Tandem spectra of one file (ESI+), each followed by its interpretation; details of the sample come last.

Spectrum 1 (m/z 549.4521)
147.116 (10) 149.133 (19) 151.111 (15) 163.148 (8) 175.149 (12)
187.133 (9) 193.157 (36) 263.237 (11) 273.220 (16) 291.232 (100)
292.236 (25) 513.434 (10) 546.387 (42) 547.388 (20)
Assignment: No formula scored well. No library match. Retention 6.0 min.

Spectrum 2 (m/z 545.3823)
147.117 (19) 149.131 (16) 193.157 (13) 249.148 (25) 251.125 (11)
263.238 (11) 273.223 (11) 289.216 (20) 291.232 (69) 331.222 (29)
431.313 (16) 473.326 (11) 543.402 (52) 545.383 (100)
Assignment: No formula scored well. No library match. Retention 5.9 min.

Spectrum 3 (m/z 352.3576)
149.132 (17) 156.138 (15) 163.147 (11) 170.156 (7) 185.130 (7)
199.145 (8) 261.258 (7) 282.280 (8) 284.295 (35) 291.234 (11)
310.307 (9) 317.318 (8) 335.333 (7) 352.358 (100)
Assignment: Ion formula probably C23H46NO+. Retention 6.1 min.

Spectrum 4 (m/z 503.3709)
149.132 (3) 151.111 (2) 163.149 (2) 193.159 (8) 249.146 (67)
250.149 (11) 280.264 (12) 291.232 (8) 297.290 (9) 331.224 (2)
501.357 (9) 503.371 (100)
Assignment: Ion C29H52NaO5+, likely [M+Na]+ of C29H52O5; structure open. Another ion of the same compound would help confirm this. Confidence 0.76. Retention 5.8 min.
Peaks:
  503.371: C29H52NaO5+ (precursor)
  249.146: C13H22NaO3+
  193.159: C13H21O+

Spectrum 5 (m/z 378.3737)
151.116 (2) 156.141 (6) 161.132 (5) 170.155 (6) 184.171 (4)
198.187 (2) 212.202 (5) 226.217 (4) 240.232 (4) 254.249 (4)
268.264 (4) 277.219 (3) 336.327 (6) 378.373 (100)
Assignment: Ion formula probably C25H48NO+. This scan alone may not settle the call. Retention 6.0 min.

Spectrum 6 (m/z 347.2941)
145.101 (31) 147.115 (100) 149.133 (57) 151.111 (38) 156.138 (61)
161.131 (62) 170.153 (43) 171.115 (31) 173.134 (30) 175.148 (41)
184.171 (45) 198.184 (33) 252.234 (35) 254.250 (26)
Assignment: Ion formula probably C23H39O2+. Some main peaks are unassigned, so the spectrum may be mixed. Retention 5.5 min.

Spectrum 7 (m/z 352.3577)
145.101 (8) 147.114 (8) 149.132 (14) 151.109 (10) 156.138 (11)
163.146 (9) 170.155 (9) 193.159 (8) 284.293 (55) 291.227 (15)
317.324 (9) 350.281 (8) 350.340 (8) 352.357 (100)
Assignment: Ion C23H46NO+, likely [M+H]+ of C23H45NO; structure open. Retention 6.0 min.

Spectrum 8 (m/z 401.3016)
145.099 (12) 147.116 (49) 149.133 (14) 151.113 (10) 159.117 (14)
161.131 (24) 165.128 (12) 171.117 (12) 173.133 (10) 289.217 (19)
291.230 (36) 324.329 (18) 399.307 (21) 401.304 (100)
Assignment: Ion C24H42NaO3+, likely [M+Na]+ of C24H42O3; structure open. Another ion of the same compound would help confirm this. Confidence 0.75. Retention 5.6 min.
Peaks:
  401.304: C24H42NaO3+ (precursor)
  289.217: C19H29O2+ (loss of C5H13NaO)
  171.117: C13H15+
  165.128: C11H17O+
  159.117: C12H15+

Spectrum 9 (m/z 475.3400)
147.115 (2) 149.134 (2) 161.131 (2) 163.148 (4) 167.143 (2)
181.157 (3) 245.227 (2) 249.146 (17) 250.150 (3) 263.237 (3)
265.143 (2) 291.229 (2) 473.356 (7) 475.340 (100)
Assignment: Ion formula probably C27H48NaO5+. Confidence 0.59. Retention 5.6 min.
Peaks:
  475.340: C27H48NaO5+ (precursor)
  265.143: C15H21O4+
  263.237: C18H31O+
  249.146: C13H22NaO3+
  181.157: C10H22NaO+
  167.143: C11H19O+
Possible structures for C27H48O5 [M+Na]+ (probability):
  CC(CCCC(C)(O)CO)C1CCC2C3C(O)C(O)C4CC(O)CCC4(C)C3CCC12C 0.08
  C=C(CC(O)CCC)CC(C)C(C)C(=O)CC1CC(C)C(C)(CCCCC(C)C(=O)O)O1 (in silico) 0.03
  something else 0.89

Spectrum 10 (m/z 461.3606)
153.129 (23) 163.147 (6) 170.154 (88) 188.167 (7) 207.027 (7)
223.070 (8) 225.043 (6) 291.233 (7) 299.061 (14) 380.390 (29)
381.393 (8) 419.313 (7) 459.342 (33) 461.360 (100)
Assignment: Ion formula C27H50NaO4+; adduct and structure open. Another ion of the same compound would help confirm this. Retention 6.1 min.

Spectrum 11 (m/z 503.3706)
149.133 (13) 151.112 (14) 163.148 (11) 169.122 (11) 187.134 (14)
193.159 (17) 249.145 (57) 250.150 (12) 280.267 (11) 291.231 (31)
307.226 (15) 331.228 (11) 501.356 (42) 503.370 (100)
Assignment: Ion formula probably C31H51O5+. This scan alone may not settle the call. Retention 5.7 min.

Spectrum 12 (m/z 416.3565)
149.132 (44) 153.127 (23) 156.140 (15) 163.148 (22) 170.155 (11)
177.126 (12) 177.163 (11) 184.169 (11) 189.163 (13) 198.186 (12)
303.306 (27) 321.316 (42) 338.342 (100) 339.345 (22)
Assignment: No formula scored well. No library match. Retention 5.6 min.

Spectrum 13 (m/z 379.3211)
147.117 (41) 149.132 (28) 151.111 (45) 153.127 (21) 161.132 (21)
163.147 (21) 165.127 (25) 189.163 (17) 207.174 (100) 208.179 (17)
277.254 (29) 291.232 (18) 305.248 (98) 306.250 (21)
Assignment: Ion C24H43O3+, likely [M+H]+ of C24H42O3; structure open. Confidence 0.86. Retention 5.6 min.
Peaks:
  305.248: C20H33O2+ (loss of C4H10O)
  207.174: C14H23O+ (loss of C10H20O2)
  189.163: C14H21+ (loss of C10H22O3)
  165.127: C11H17O+

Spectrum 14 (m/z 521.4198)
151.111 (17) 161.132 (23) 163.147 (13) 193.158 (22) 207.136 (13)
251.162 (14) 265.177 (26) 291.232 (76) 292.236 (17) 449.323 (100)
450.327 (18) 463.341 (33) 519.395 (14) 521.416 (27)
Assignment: Ion formula C32H57O5+; adduct and structure open. This scan alone may not settle the call. Retention 5.9 min.

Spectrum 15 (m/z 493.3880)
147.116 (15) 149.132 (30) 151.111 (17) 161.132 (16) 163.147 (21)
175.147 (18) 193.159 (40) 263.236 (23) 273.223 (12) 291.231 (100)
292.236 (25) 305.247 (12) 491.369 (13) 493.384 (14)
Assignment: Ion formula probably C30H53O5+. This scan alone may not settle the call. Confidence 0.71. Retention 5.5 min.
Peaks:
  493.384: C30H53O5+ (precursor)
  305.247: C20H33O2+ (loss of C10H20O3)
  263.236: C18H31O+
  193.159: C13H21O+

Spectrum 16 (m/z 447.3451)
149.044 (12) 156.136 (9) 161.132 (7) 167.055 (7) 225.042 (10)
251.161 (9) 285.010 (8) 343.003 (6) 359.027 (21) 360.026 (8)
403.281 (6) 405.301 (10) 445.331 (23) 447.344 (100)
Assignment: Likely siloxane background ion. Confidence 0.95. Retention 5.7 min.

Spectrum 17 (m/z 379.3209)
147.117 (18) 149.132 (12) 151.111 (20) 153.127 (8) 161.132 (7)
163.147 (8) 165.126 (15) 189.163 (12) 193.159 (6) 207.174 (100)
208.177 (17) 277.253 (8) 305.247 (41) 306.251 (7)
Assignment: Ion C24H43O3+, likely [M+H]+ of C24H42O3; structure open. Confidence 0.86. Retention 5.5 min.
Peaks:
  305.247: C20H33O2+ (loss of C4H10O)
  277.253: C19H33O+ (loss of C5H10O2)
  207.174: C14H23O+ (loss of C10H20O2)
  193.159: C13H21O+ (loss of C11H22O2)
  189.163: C14H21+ (loss of C10H22O3)
  165.126: C11H17O+

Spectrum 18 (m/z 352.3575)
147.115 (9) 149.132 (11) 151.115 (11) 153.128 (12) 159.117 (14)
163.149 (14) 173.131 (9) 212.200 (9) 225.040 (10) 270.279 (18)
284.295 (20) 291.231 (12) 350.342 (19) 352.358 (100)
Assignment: Ion formula probably C23H46NO+. Retention 5.9 min.

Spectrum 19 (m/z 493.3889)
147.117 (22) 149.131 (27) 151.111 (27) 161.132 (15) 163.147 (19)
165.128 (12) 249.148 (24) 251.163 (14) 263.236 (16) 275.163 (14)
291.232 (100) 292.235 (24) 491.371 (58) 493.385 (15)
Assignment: Ion formula probably C30H53O5+. This scan alone may not settle the call. Confidence 0.75. Retention 5.6 min.
Peaks:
  493.385: C30H53O5+ (precursor)
  263.236: C18H31O+
  251.163: C15H23O3+
  249.148: C15H21O3+
  165.128: C11H17O+

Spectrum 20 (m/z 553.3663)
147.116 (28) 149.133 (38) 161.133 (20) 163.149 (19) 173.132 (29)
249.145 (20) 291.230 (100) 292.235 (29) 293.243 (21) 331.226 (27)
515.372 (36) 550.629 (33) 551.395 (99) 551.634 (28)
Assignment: Low-mass fragments fit 173.132 C13H17+. No formula scored well. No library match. Retention 5.7 min.

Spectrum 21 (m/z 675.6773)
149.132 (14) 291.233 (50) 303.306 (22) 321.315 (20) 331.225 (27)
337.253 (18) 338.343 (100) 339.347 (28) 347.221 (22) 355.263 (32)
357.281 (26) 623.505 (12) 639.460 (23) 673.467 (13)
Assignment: Ion formula probably C44H87N2O2+. Another ion of the same compound would help confirm this. Retention 5.6 min.

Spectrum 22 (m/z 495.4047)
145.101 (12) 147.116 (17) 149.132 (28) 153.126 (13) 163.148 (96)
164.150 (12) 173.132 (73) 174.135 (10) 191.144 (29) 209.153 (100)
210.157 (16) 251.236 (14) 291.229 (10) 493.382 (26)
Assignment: Ion C30H55O5+, likely [M+H]+ of C30H54O5; structure open. Confidence 0.85. Retention 6.0 min.
Peaks:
  251.236: C17H31O+
  209.153: C13H21O2+
  173.132: C13H17+

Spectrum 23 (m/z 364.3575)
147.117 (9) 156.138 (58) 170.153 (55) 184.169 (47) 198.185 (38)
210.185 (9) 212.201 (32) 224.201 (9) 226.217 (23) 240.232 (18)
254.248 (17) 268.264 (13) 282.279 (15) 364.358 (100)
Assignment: A weak lead: FA 18:2 amide of hexylamine, C24H45NO, [M+H]+. Confidence 0.51. Retention 5.5 min.
Peaks:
  364.358: C24H46NO+ (precursor)
  282.279: C18H36NO+ (loss of C6H10)
  268.264: C17H34NO+ (loss of C7H12)
  254.248: C16H32NO+ (loss of C8H14)
  240.232: C15H30NO+ (loss of C9H16)
  226.217: C14H28NO+ (loss of C10H18)
  224.201: C14H26NO+ (loss of C10H20)
  212.201: C13H26NO+ (loss of C11H20)
  210.185: C13H24NO+ (loss of C11H22)
  198.185: C12H24NO+ (loss of C12H22)
  184.169: C11H22NO+ (loss of C13H24)
  170.153: C10H20NO+ (loss of C14H26)
  156.138: C9H18NO+

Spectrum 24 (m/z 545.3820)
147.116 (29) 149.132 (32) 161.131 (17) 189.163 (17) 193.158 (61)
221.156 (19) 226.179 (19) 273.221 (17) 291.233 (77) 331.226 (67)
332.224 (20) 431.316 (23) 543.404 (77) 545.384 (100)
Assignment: No formula scored well. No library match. Retention 6.1 min.

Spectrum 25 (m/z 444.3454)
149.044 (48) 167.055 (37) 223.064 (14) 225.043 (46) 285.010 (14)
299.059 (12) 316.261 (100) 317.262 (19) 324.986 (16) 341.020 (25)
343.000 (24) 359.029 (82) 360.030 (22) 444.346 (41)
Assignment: Likely siloxane background ion. Confidence 0.95. Retention 6.0 min.

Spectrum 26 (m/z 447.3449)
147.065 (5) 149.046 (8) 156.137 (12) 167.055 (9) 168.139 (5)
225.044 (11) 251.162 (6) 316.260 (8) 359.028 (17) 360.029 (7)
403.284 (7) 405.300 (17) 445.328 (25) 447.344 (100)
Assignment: Likely siloxane background ion. Confidence 0.95. Retention 5.8 min.

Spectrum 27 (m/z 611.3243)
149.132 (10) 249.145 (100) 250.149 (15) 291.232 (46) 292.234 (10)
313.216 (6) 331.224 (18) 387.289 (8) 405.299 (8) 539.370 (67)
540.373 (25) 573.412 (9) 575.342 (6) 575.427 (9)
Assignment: No formula scored well. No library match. Retention 5.7 min.

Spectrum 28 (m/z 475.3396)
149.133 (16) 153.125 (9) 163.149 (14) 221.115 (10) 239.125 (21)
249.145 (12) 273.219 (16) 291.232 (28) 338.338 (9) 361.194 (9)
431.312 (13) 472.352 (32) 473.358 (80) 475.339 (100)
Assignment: No formula scored well. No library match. Retention 5.7 min.

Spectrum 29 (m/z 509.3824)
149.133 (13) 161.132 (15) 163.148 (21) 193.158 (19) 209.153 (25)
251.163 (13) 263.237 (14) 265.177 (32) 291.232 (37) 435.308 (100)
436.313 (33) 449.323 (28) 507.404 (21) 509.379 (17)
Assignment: No formula scored well. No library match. Retention 5.6 min.

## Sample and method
MS platform: maXis
Run details: method: LC-MS/MS, maXis Q-ToF, positive mode; run type: standard; material: synthetic acyl ester mixture with fatty acid C19:2
Title: Synthetic mixtures of acyl esters
Tags: acyl esters, lipid
